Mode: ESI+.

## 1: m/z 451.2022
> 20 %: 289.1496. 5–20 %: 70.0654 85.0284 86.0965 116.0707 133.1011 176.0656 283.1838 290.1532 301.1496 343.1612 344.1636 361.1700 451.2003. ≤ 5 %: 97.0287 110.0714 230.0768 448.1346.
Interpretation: Neutral losses: C6H10O5 to 289.1496. Small ions: 133.1011 C10H13+, 116.0707 C5H10NO2+, 86.0965 C5H12N+, 85.0284 C4H5O2+, 70.0654 C4H8N+. RT 2.1 min.

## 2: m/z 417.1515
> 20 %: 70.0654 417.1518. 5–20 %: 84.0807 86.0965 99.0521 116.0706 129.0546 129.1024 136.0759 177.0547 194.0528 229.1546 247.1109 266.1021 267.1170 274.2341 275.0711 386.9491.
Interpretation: Small ions: 136.0759 C8H10NO+, 129.1024 C6H13N2O+, 129.0546 C6H9O3+, 116.0706 C5H10NO2+, 86.0965 C5H12N+, 84.0807 C5H10N+, 70.0654 C4H8N+. Often a marker: 136.0759 (tyrosine immonium), 86.0965 (leucine or isoleucine immonium), 84.0807 (lysine or pipecolate immonium); isomers are possible. Tentative formulas, best first: C18H21N6O6+, score 0.22. RT 2.1 min.

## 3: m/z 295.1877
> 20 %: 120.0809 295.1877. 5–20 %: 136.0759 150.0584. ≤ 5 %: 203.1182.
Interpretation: Small ions: 120.0809 C8H10N+. Often a marker: 120.0809 (phenylalanine immonium); isomers are possible. RT 2.2 min.

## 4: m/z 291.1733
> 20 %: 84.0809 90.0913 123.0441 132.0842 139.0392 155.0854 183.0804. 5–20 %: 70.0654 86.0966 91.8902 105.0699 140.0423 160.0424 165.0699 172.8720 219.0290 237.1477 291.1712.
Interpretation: Small ions: 155.0854 C12H11+, 105.0699 C8H9+, 90.0913 C4H12NO+, 86.0966 C5H12N+, 84.0809 C5H10N+, 70.0654 C4H8N+. Often a marker: 84.0809 (lysine or pipecolate immonium); isomers are possible. Tentative formulas, best first: C13H27N2O3S+, score 0.44. RT 2.3 min.

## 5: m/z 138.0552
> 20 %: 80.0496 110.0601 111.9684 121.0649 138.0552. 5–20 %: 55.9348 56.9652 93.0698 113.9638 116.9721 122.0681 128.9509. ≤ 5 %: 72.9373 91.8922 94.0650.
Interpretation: The ion is C7H8NO2+. RT 2.3 min.

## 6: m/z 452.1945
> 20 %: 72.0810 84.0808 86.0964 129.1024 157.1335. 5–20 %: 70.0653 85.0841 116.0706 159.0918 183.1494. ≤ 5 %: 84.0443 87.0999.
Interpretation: Small ions: 159.0918 C10H11N2+, 157.1335 C8H17N2O+, 129.1024 C6H13N2O+, 116.0706 C5H10NO2+, 86.0964 C5H12N+, 84.0808 C5H10N+, 72.0810 C4H10N+, 70.0653 C4H8N+. Often a marker: 86.0964 (leucine or isoleucine immonium), 84.0808 (lysine or pipecolate immonium); isomers are possible. Tentative formulas, best first: C22H31ClN3O5+, score 0.17. RT 2.3 min.

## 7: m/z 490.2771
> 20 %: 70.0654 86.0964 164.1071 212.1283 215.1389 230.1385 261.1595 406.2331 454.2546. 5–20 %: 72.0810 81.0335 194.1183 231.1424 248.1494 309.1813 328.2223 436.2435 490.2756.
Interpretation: Likely formula C22H39N3O9 ([M+H]+, ion C22H40N3O9+). Class: Carboxylic acids and derivatives. (p = 0.76). RT 2.3 min.
Fragment ions: 70.0654 C4H8N+; 72.0810 C4H10N+; 81.0335 C5H5O+; 86.0964 C5H12N+; 164.1071 C10H14NO+; 194.1183 C11H16NO2+; 212.1283 C11H18NO3+; 215.1389 C10H19N2O3+; 230.1385 C11H20NO4+; 248.1494 C11H22NO5+; 261.1595 C15H21N2O2+; 309.1813 C16H25N2O4+; 328.2223 C16H30N3O4+; 406.2331 C21H32N3O5+ loss of CH8O4; 436.2435 C22H34N3O6+ loss of 3 H2O; 454.2546 C22H36N3O7+ loss of 2 H2O; 490.2756 C22H40N3O9+ (precursor)

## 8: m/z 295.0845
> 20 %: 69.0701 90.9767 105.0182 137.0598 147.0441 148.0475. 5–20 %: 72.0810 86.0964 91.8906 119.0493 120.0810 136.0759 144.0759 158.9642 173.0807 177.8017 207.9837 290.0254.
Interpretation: Small ions: 137.0598 C8H9O2+, 136.0759 C8H10NO+, 120.0810 C8H10N+, 105.0182 C3H5O4+, 86.0964 C5H12N+, 72.0810 C4H10N+, 69.0701 C5H9+. Often a marker: 136.0759 (tyrosine immonium); isomers are possible. RT 2.4 min.

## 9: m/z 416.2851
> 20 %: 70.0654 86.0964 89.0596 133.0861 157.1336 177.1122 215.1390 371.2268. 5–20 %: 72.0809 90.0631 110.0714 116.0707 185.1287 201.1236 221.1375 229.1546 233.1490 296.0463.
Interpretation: Neutral losses: C2H7N to 371.2268. Small ions: 157.1336 C8H17N2O+, 133.0861 C6H13O3+, 116.0707 C5H10NO2+, 110.0714 C5H8N3+, 89.0596 C4H9O2+, 86.0964 C5H12N+, 72.0809 C4H10N+, 70.0654 C4H8N+. Often a marker: 133.0861 (polyethylene glycol unit), 89.0596 (polyethylene glycol unit), 86.0964 (leucine or isoleucine immonium); isomers are possible. RT 2.4 min.

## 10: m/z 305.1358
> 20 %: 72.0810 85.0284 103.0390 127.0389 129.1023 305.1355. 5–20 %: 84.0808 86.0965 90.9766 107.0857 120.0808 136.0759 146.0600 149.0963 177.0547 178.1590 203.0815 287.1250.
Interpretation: Neutral losses: H2O to 287.1250. Tentative formulas, best first: C13H17N6O3+, score 0.89. Top candidate: [M+H]+ of C13H16N6O3. Assuming C13H17N6O3+: peaks explained: 287.1250 C13H15N6O2+, 203.0815 C11H11N2O2+, 146.0600 C9H8NO+, 136.0759 C8H10NO+, 129.1023 C6H13N2O+, 127.0389 C6H7O3+, 120.0808 C8H10N+, 107.0857 C8H11+, 103.0390 C4H7O3+, 86.0965 C5H12N+, 85.0284 C4H5O2+, 84.0808 C5H10N+, 72.0810 C4H10N+. RT 2.4 min.

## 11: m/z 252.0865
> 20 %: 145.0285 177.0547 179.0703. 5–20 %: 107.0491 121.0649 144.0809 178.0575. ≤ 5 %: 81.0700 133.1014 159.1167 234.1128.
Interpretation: Likely formula C12H13NO5 ([M+H]+, ion C12H14NO5+). Class: Carboxylic acids and derivatives. (p = 0.84). RT 2.5 min.
Fragment ions: 81.0700 C6H9+; 107.0491 C7H7O+; 121.0649 C8H9O+; 133.1014 C10H13+; 144.0809 C10H10N+; 145.0285 C9H5O2+; 177.0547 C10H9O3+ loss of C2H5NO2; 179.0703 C10H11O3+ loss of C2H3NO2
Ranked candidates for C12H13NO5 [M+H]+: N-feruloylglycine, COc1cc(C=CC(=O)NCC(=O)O)ccc1O, p=0.39; Prolipyrone C, CC(=CC(=O)NCC(=O)O)c1ccc(C)c(=O)o1, p=0.05; not listed, p=0.56

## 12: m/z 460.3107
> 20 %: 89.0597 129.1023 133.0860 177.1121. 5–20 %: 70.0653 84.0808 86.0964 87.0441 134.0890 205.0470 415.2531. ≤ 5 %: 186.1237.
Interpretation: Likely formula C20H42O10 ([M+NH4]+, ion C20H46NO10+). Class: Organooxygen compounds. (p = 0.80). RT 2.5 min.
Fragment ions: 87.0441 C4H7O2+; 89.0597 C4H9O2+; 133.0860 C6H13O3+; 177.1121 C8H17O4+; 415.2531 C18H39O10+ loss of C2H7N
Ranked candidates for C20H42O10 [M+NH4]+: PEG-10EO, CCOCCOCCOCCOCCOCCOCCOCCOCCOCCO, p=0.30; OCCOCCOCCOCCOCCCCOCCOCCOCCOCCO, p=0.28; not listed, p=0.42

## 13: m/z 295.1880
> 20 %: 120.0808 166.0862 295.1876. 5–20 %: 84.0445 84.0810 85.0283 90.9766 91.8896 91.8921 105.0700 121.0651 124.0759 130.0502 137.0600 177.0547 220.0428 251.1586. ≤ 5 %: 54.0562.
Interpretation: Small ions: 120.0808 C8H10N+, 85.0283 C4H5O2+, 84.0810 C5H10N+, 84.0445 C4H6NO+. Often a marker: 120.0808 (phenylalanine immonium); isomers are possible. RT 2.6 min.

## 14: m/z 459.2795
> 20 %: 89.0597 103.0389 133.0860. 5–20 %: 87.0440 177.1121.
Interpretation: [M+H]+ of C20H42O11, probably decaethylene glycol, OCCOCCOCCOCCOCCOCCOCCOCCOCCOCCO. Class: Organooxygen compounds. (p = 0.79). RT 2.6 min.
Fragment ions: 87.0440 C4H7O2+; 89.0597 C4H9O2+; 103.0389 C4H7O3+; 133.0860 C6H13O3+; 177.1121 C8H17O4+
Ranked candidates for C20H42O11 [M+H]+: decaethylene glycol, OCCOCCOCCOCCOCCOCCOCCOCCOCCOCCO, p=0.79; not listed, p=0.21

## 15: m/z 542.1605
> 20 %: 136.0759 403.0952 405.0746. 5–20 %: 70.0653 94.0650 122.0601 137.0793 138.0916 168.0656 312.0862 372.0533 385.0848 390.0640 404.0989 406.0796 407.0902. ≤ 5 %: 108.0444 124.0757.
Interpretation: Small ions: 168.0656 C8H10NO3+, 138.0916 C8H12NO+, 136.0759 C8H10NO+, 122.0601 C7H8NO+, 94.0650 C6H8N+, 70.0653 C4H8N+. Often a marker: 136.0759 (tyrosine immonium); isomers are possible. RT 2.6 min.

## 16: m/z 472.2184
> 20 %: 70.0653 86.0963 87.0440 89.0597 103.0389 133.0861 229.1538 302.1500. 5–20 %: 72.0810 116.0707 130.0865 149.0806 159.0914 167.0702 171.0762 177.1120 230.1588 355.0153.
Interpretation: Small ions: 171.0762 C7H11N2O3+, 159.0914 C10H11N2+, 149.0806 C6H13O4+, 133.0861 C6H13O3+, 130.0865 C6H12NO2+, 116.0707 C5H10NO2+, 103.0389 C4H7O3+, 89.0597 C4H9O2+, 87.0440 C4H7O2+, 86.0963 C5H12N+, 72.0810 C4H10N+, 70.0653 C4H8N+. Often a marker: 133.0861 (polyethylene glycol unit), 89.0597 (polyethylene glycol unit), 86.0963 (leucine or isoleucine immonium); isomers are possible. RT 2.6 min.

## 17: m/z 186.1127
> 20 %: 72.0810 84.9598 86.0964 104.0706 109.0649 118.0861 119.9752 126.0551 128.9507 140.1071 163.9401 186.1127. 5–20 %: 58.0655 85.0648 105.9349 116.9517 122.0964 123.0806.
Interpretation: Likely formula C9H15NO3 ([M+H]+, ion C9H16NO3+). (p = 0.81). RT 2.6 min.
Fragment ions: 58.0655 C3H8N+; 72.0810 C4H10N+; 85.0648 C5H9O+; 86.0964 C5H12N+; 104.0706 C4H10NO2+ loss of C5H6O; 109.0649 C7H9O+ loss of C2H7NO2; 118.0861 C5H12NO2+ loss of C4H4O; 122.0964 C8H12N+ loss of CH2O2 + H2O; 123.0806 C8H11O+ loss of CH5NO2; 126.0551 C6H8NO2+ loss of C3H8O; 140.1071 C8H14NO+ loss of CH2O2; 186.1127 C9H16NO3+ (precursor)

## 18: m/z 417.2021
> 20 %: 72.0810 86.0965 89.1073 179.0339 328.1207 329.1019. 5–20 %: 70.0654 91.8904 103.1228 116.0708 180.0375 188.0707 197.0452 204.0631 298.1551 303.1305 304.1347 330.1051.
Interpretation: Likely formula C22H28N2O6 ([M+H]+, ion C22H29N2O6+). Class: Phenols. A better scan would help confirm this. (p = 0.86). RT 2.6 min.
Fragment ions: 70.0654 C4H8N+; 72.0810 C4H10N+; 86.0965 C5H12N+; 89.1073 C4H13N2+; 103.1228 C5H15N2+; 116.0708 C5H10NO2+; 179.0339 C9H7O4+; 188.0707 C11H10NO2+; 197.0452 C9H9O5+; 329.1019 C18H17O6+ loss of C4H12N2
Ranked candidates for C22H28N2O6 [M+H]+: O=C(CCc1ccc(O)c(O)c1)NCCCCNC(=O)CCc1ccc(O)c(O)c1 (in silico), p=0.16; O=C(CCc1ccc(O)cc1O)NCCCCNC(=O)CCc1ccc(O)cc1O, p=0.04; not listed, p=0.80

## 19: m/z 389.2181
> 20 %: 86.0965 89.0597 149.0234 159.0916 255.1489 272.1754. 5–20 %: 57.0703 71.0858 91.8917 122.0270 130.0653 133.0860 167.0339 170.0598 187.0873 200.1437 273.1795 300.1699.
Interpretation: Tentatively CCC(C)C(NC(=O)C(N)Cc1c[nH]c2ccccc12)C(=O)NC(C)C(=O)O or a related isomer (C20H28N4O4, [M+H]+). (p = 0.51). RT 2.7 min.
Fragment ions: 57.0703 C4H9+; 71.0858 C5H11+; 86.0965 C5H12N+; 130.0653 C9H8N+; 149.0234 C8H5O3+; 159.0916 C10H11N2+; 167.0339 C8H7O4+; 170.0598 C11H8NO+; 187.0873 C11H11N2O+; 200.1437 C14H18N+; 255.1489 C16H19N2O+; 272.1754 C16H22N3O+; 300.1699 C17H22N3O2+ loss of C3H7NO2

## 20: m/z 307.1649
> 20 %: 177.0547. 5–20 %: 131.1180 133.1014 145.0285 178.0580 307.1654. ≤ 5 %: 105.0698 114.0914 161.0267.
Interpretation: [M+H]+ of C16H22N2O4, probably COc1cc(C=CC(=O)NCCCCNC(C)=O)ccc1O. Class: Cinnamic acids and derivatives. (p = 0.86). RT 2.8 min.
Fragment ions: 105.0698 C8H9+; 114.0914 C6H12NO+; 131.1180 C6H15N2O+; 133.1014 C10H13+; 145.0285 C9H5O2+; 177.0547 C10H9O3+ feruloyl acylium; 307.1654 C16H23N2O4+ (precursor)
Ranked candidates for C16H22N2O4 [M+H]+: COc1cc(C=CC(=O)NCCCCNC(C)=O)ccc1O, p=0.86; not listed, p=0.14

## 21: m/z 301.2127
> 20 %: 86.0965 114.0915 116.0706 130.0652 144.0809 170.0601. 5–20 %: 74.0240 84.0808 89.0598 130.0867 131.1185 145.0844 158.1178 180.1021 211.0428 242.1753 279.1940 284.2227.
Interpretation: Tentative formulas, best first: C15H29N2O4+, score 0.67. Top candidate: [M+H]+ of C15H28N2O4. Assuming C15H29N2O4+: peaks explained: 242.1753 C13H24NO3+, 158.1178 C8H16NO2+, 144.0809 C10H10N+, 131.1185 C6H15N2O+, 130.0867 C6H12NO2+, 130.0652 C9H8N+, 116.0706 C5H10NO2+, 114.0915 C6H12NO+, 86.0965 C5H12N+, 84.0808 C5H10N+, 74.0240 C2H4NO2+. RT 2.8 min.

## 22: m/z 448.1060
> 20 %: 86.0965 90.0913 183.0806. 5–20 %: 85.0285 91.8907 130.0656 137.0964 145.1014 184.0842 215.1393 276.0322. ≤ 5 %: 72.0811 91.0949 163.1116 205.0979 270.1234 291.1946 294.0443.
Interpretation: Small ions: 145.1014 C11H13+, 137.0964 C9H13O+, 130.0656 C9H8N+, 90.0913 C4H12NO+, 86.0965 C5H12N+, 85.0285 C4H5O2+. Often a marker: 86.0965 (leucine or isoleucine immonium); isomers are possible. Tentative formulas, best first: C24H19ClN3O4+, score 0.08. RT 2.9 min.

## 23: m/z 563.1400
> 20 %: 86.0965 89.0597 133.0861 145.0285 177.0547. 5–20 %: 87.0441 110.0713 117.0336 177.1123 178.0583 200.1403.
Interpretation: Small ions: 133.0861 C6H13O3+, 110.0713 C5H8N3+, 89.0597 C4H9O2+, 87.0441 C4H7O2+, 86.0965 C5H12N+. Often a marker: 133.0861 (polyethylene glycol unit), 89.0597 (polyethylene glycol unit), 86.0965 (leucine or isoleucine immonium); isomers are possible. RT 2.9 min.

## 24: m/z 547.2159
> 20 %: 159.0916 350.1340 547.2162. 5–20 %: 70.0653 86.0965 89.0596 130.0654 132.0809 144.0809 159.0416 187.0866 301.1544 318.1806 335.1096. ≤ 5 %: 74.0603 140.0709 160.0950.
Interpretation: Tentative composition C27H30F3N4O5+. (p = 0.57). RT 2.9 min.
Fragment ions: 70.0653 C4H8N+; 74.0603 C3H8NO+; 86.0965 C5H12N+; 132.0809 C9H10N+; 144.0809 C10H10N+; 159.0916 C10H11N2+; 187.0866 C11H11N2O+; 301.1544 C17H21N2O3+; 318.1806 C17H24N3O3+; 350.1340 C25H17FN+; 547.2162 C27H30F3N4O5+ (precursor)

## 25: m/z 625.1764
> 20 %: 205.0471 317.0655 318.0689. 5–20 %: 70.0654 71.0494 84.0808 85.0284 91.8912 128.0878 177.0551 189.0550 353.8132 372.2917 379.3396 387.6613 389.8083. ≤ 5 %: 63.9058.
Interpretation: Tentative composition C28H33O16+. The call may need more than this one scan. (p = 0.58). RT 3.0 min.
Fragment ions: 71.0494 C4H7O+; 85.0284 C4H5O2+; 177.0551 C10H9O3+; 189.0550 C11H9O3+; 317.0655 C16H13O7+

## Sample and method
Organism or sample type: Homo sapiens
Mass spectrometer: Q Exactive
Study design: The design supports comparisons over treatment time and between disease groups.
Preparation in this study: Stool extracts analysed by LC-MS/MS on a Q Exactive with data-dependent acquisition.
Material: feces
Time: week 0
Clinical group: inflammatory bowel disease
Dataset: Untargeted Metabolomics Samples UCSD
